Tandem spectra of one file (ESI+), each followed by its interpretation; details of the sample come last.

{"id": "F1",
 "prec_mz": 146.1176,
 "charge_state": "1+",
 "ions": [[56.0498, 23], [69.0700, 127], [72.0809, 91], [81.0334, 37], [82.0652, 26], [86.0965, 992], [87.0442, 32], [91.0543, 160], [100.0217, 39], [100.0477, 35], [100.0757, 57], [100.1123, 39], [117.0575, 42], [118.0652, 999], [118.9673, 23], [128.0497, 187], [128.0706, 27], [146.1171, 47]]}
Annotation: The ion is C7H16NO2+. It comes off at 1.5 min.

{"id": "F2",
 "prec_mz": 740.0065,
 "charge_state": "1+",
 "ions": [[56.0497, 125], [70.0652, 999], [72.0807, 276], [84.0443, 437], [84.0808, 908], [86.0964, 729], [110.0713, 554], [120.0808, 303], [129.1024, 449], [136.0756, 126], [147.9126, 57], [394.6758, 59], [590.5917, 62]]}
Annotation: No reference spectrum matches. Formula: undetermined. Small ions: 136.0756 C8H10NO+, 129.1024 C6H13N2O+, 120.0808 C8H10N+, 110.0713 C5H8N3+, 86.0964 C5H12N+, 84.0808 C5H10N+, 84.0443 C4H6NO+, 72.0807 C4H10N+, 70.0652 C4H8N+, 56.0497 C3H6N+. It comes off at 6.1 min.

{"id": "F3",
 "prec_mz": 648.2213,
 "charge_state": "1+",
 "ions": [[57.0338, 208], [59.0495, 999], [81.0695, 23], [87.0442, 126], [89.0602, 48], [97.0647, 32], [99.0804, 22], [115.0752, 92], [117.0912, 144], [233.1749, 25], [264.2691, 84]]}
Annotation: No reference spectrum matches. Ranked ion formulas (unconfirmed): C36H35NNaO9+ (score 0.15, explains 94%). Small ions: 117.0912 C6H13O2+, 115.0752 C6H11O2+, 87.0442 C4H7O2+, 59.0495 C3H7O+, 57.0338 C3H5O+. It comes off at 4.6 min.

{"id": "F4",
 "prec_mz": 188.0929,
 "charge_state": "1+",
 "ions": [[67.0292, 330, "C3H3N2+"], [80.0495, 229, "C5H6N+"], [81.0447, 218, "C4H5N2+"], [95.0604, 140, "C5H7N2+"], [107.0604, 207, "C6H7N2+"], [108.0558, 270, "C5H6N3+"], [110.0714, 355, "C5H8N3+"], [111.0793, 144], [121.9658, 134], [122.0713, 460, "C6H8N3+"], [147.0663, 179, "C7H7N4+"], [148.0865, 350, "C8H10N3+"], [149.0235, 175], [149.0821, 999, "C7H9N4+"], [150.0900, 476], [162.0551, 434], [163.0977, 344], [173.0822, 344]]}
Annotation: Best ion formula, uncertain: C9H10N5+. It comes off at 4.6 min.

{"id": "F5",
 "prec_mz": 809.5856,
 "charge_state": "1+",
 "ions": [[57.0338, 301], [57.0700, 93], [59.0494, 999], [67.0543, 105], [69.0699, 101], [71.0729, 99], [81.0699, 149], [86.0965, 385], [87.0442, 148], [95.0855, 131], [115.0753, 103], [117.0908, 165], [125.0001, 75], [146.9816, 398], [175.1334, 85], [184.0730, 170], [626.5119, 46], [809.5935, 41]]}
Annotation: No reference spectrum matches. Formula: undetermined. Small ions: 117.0908 C6H13O2+, 115.0753 C6H11O2+, 95.0855 C7H11+, 87.0442 C4H7O2+, 86.0965 C5H12N+, 81.0699 C6H9+, 69.0699 C5H9+, 67.0543 C5H7+, 59.0494 C3H7O+, 57.0700 C4H9+, 57.0338 C3H5O+. It comes off at 4.9 min.

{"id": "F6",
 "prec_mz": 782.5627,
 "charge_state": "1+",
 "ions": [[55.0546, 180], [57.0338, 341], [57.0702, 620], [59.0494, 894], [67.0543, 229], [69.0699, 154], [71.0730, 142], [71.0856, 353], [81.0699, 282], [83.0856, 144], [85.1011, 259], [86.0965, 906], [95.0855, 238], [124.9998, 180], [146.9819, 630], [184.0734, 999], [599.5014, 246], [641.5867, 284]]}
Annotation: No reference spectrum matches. Formula: undetermined. Small ions: 95.0855 C7H11+, 86.0965 C5H12N+, 85.1011 C6H13+, 83.0856 C6H11+, 81.0699 C6H9+, 71.0856 C5H11+, 69.0699 C5H9+, 67.0543 C5H7+, 59.0494 C3H7O+, 57.0702 C4H9+, 57.0338 C3H5O+, 55.0546 C4H7+. It comes off at 5.0 min.

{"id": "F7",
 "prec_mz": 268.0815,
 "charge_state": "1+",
 "ions": [[56.0498, 113, "C3H6N+"], [60.0447, 248, "C2H6NO+"], [70.0652, 175, "C4H8N+"], [72.0808, 221, "C4H10N+"], [74.0600, 263, "C3H8NO+"], [84.0445, 175, "C4H6NO+"], [84.0808, 449, "C5H10N+"], [86.0964, 254], [95.0490, 132, "C6H7O+"], [104.0342, 115, "C3H6NO3+"], [107.0491, 128, "C7H7O+"], [110.0712, 294], [120.0809, 148, "C8H10N+"], [123.0440, 999, "C7H7O2+"], [136.0618, 703], [152.0565, 259], [165.0547, 421, "C9H9O3+"], [206.1179, 157]]}
Annotation: Best ion formula, uncertain: C12H14NO6+. It comes off at 1.0 min.

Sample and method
Organism: Mus musculus
Mass spectrometer: Q Exactive
Time: 89 days post infection
Treatment: Trypanosoma cruzi infection
Material: colon contents
Method: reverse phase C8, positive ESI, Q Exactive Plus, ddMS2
Title: Mice GIMap Large-Intestine Positive
